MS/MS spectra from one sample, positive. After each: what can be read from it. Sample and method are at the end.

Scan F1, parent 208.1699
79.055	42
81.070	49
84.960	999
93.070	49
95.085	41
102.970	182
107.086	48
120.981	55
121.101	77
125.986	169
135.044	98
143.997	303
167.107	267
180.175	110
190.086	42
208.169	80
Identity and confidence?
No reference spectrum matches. Formula: undetermined. By mass alone: 121.101 C9H13+. Eluted at 7.4 min.

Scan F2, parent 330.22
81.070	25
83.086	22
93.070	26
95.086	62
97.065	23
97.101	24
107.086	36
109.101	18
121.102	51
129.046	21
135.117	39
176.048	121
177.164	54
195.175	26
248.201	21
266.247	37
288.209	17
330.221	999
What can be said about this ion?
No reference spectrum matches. Formula: undetermined. By mass alone: 135.117 C10H15+, 121.102 C9H13+, 109.101 C8H13+, 107.086 C8H11+, 97.101 C7H13+, 97.065 C6H9O+, 95.086 C7H11+, 93.070 C7H9+, 83.086 C6H11+, 81.070 C6H9+. Eluted at 11.1 min.

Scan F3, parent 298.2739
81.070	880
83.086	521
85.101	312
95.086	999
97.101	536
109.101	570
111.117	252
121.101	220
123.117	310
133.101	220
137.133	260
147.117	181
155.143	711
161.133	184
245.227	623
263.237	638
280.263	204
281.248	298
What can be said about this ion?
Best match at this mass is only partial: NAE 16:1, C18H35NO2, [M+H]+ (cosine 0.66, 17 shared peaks). Formula: undetermined. By mass alone: 155.143 C10H19O+, 137.133 C10H17+, 123.117 C9H15+, 111.117 C8H15+, 109.101 C8H13+, 97.101 C7H13+, 95.086 C7H11+, 85.101 C6H13+, 83.086 C6H11+, 81.070 C6H9+. Eluted at 10.5 min.

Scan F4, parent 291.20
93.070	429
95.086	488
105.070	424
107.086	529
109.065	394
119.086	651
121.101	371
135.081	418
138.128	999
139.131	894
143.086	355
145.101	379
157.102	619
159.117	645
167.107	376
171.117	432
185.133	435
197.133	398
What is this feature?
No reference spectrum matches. Formula: undetermined. Eluted at 7.1 min.

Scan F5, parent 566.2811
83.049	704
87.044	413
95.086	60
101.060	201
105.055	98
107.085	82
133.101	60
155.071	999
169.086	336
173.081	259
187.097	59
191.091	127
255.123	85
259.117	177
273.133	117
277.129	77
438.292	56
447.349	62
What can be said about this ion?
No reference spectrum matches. Formula: undetermined. By mass alone: 173.081 C8H13O4+, 169.086 C9H13O3+, 155.071 C8H11O3+, 133.101 C10H13+, 107.085 C8H11+, 105.055 C4H9O3+, 101.060 C5H9O2+, 95.086 C7H11+, 87.044 C4H7O2+, 83.049 C5H7O+. Eluted at 8.6 min.

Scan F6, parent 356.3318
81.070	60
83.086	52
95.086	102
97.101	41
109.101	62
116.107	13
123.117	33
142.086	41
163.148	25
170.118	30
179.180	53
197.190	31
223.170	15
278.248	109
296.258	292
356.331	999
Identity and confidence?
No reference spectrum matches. Formula: undetermined. By mass alone: 163.148 C12H19+, 142.086 C7H12NO2+, 123.117 C9H15+, 109.101 C8H13+, 97.101 C7H13+, 95.086 C7H11+, 83.086 C6H11+, 81.070 C6H9+. Eluted at 10.5 min.

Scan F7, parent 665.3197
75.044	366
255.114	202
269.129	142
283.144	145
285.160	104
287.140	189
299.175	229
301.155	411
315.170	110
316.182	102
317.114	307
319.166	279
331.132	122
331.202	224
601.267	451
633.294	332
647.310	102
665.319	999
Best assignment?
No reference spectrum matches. Formula: undetermined. By mass alone: 75.044 C3H7O2+. Eluted at 6.8 min.

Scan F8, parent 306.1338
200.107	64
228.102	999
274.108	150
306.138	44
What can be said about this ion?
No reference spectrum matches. Formula: undetermined. Eluted at 6.8 min.

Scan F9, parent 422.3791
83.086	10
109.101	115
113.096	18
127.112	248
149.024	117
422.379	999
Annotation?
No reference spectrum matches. Formula: undetermined. By mass alone: 127.112 C8H15O+, 113.096 C7H13O+, 109.101 C8H13+. Eluted at 11.0 min.

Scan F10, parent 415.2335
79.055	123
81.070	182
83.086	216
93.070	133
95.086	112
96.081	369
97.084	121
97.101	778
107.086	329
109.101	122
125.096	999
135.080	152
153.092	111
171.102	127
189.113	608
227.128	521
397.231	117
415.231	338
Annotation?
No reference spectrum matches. Formula: undetermined. By mass alone: 171.102 C9H15O3+, 153.092 C9H13O2+, 135.080 C9H11O+, 125.096 C8H13O+, 109.101 C8H13+, 107.086 C8H11+, 97.101 C7H13+, 96.081 C6H10N+, 95.086 C7H11+, 93.070 C7H9+, 83.086 C6H11+, 81.070 C6H9+, 79.055 C6H7+. Eluted at 8.0 min.

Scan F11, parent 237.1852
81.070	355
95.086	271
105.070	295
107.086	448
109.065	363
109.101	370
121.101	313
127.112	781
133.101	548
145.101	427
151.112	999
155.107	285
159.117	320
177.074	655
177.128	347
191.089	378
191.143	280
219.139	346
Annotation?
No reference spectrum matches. Formula: undetermined. By mass alone: 155.107 C9H15O2+, 151.112 C10H15O+, 133.101 C10H13+, 127.112 C8H15O+, 121.101 C9H13+, 109.101 C8H13+, 109.065 C7H9O+, 107.086 C8H11+, 105.070 C8H9+, 95.086 C7H11+, 81.070 C6H9+. Eluted at 8.7 min.

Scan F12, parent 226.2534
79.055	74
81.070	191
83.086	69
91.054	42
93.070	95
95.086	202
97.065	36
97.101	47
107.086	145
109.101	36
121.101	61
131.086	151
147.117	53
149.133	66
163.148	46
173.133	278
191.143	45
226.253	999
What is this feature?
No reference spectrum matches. Formula: undetermined. By mass alone: 97.101 C7H13+, 83.086 C6H11+. Eluted at 8.8 min.

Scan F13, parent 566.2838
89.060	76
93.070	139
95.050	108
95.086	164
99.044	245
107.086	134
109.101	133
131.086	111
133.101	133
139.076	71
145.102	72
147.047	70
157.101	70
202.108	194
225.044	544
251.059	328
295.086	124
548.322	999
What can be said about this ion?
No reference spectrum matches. Formula: undetermined. By mass alone: 157.101 C12H13+, 145.102 C11H13+, 139.076 C8H11O2+, 133.101 C10H13+, 131.086 C10H11+, 109.101 C8H13+, 107.086 C8H11+, 99.044 C5H7O2+, 95.086 C7H11+, 95.050 C6H7O+, 93.070 C7H9+, 89.060 C4H9O2+. Eluted at 7.7 min.

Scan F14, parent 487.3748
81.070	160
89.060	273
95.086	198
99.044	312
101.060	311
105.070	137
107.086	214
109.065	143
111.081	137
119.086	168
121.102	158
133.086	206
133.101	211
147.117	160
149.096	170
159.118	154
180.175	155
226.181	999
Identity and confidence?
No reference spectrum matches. Formula: undetermined. By mass alone: 159.118 C12H15+, 149.096 C10H13O+, 147.117 C11H15+, 133.101 C10H13+, 133.086 C6H13O3+, 121.102 C9H13+, 119.086 C9H11+, 111.081 C7H11O+, 109.065 C7H9O+, 107.086 C8H11+, 105.070 C8H9+, 101.060 C5H9O2+, 99.044 C5H7O2+, 95.086 C7H11+, 89.060 C4H9O2+, 81.070 C6H9+. Eluted at 7.4 min.

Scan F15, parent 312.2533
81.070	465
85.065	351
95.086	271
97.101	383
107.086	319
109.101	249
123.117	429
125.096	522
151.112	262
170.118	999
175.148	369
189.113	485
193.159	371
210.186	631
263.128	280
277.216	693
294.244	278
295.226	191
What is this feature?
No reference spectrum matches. Formula: undetermined. By mass alone: 170.118 C9H16NO2+, 151.112 C10H15O+, 125.096 C8H13O+, 123.117 C9H15+, 109.101 C8H13+, 107.086 C8H11+, 97.101 C7H13+, 95.086 C7H11+, 85.065 C5H9O+, 81.070 C6H9+. Eluted at 8.9 min.

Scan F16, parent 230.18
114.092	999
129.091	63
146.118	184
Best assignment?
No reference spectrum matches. Formula: undetermined. Eluted at 6.7 min.

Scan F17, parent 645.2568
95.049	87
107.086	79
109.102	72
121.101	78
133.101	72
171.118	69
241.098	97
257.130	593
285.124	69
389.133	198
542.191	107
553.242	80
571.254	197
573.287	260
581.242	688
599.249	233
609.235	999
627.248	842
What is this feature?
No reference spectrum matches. Formula: undetermined. By mass alone: 171.118 C13H15+, 133.101 C10H13+, 107.086 C8H11+, 95.049 C6H7O+. Eluted at 7.3 min.

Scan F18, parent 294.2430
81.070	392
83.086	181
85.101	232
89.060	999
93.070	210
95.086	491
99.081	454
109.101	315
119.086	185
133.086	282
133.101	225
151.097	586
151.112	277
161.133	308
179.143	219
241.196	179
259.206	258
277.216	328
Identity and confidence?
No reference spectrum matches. Formula: undetermined. By mass alone: 161.133 C12H17+, 151.112 C10H15O+, 133.101 C10H13+, 119.086 C9H11+, 109.101 C8H13+, 99.081 C6H11O+, 95.086 C7H11+, 93.070 C7H9+, 89.060 C4H9O2+, 85.101 C6H13+, 83.086 C6H11+, 81.070 C6H9+. Eluted at 10.0 min.

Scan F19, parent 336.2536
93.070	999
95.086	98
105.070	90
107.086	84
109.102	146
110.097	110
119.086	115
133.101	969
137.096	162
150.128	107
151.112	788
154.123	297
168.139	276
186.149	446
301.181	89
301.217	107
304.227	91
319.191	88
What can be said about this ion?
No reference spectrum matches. Formula: undetermined. By mass alone: 168.139 C10H18NO+, 154.123 C9H16NO+, 151.112 C10H15O+, 150.128 C10H16N+, 137.096 C9H13O+, 133.101 C10H13+, 119.086 C9H11+, 110.097 C7H12N+, 109.102 C8H13+, 107.086 C8H11+, 105.070 C8H9+, 95.086 C7H11+, 93.070 C7H9+. Eluted at 9.4 min.

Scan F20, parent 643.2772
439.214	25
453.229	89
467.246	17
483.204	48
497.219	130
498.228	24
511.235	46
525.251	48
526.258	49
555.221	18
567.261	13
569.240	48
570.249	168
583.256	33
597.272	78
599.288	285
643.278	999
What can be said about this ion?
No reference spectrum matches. Formula: undetermined. Eluted at 8.3 min.

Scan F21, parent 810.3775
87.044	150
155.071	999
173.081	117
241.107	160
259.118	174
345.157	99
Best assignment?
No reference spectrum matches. Formula: undetermined. By mass alone: 173.081 C8H13O4+, 155.071 C8H11O3+, 87.044 C4H7O2+. Eluted at 9.6 min.

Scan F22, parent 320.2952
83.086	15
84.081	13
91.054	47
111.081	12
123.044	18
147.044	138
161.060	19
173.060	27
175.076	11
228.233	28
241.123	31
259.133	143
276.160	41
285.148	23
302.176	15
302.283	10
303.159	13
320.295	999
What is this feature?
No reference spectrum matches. Formula: undetermined. By mass alone: 111.081 C7H11O+, 91.054 C7H7+, 84.081 C5H10N+, 83.086 C6H11+. Eluted at 7.5 min.

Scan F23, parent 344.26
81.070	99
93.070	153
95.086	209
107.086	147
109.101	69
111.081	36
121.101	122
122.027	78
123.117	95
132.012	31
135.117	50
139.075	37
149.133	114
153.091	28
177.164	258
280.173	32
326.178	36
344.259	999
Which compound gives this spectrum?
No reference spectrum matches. Formula: undetermined. By mass alone: 153.091 C9H13O2+, 149.133 C11H17+, 135.117 C10H15+, 123.117 C9H15+, 121.101 C9H13+, 111.081 C7H11O+, 109.101 C8H13+, 107.086 C8H11+, 95.086 C7H11+, 93.070 C7H9+, 81.070 C6H9+. Eluted at 7.0 min.

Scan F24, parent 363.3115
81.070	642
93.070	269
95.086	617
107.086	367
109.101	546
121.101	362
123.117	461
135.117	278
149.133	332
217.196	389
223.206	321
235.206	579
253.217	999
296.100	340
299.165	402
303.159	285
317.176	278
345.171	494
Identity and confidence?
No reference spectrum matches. Formula: undetermined. By mass alone: 149.133 C11H17+, 135.117 C10H15+, 123.117 C9H15+, 121.101 C9H13+, 109.101 C8H13+, 107.086 C8H11+, 95.086 C7H11+, 93.070 C7H9+, 81.070 C6H9+. Eluted at 6.7 min.

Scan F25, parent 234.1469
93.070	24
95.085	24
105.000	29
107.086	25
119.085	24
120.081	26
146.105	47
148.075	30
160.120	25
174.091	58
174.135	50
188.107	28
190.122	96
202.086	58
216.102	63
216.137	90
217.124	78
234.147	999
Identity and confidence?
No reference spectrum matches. Formula: undetermined. By mass alone: 174.091 C11H12NO+, 120.081 C8H10N+, 119.085 C9H11+, 107.086 C8H11+, 95.085 C7H11+, 93.070 C7H9+. Eluted at 6.8 min.

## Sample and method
Source given for the study: environmental samples
Mass spectrometer: Q Exactive
This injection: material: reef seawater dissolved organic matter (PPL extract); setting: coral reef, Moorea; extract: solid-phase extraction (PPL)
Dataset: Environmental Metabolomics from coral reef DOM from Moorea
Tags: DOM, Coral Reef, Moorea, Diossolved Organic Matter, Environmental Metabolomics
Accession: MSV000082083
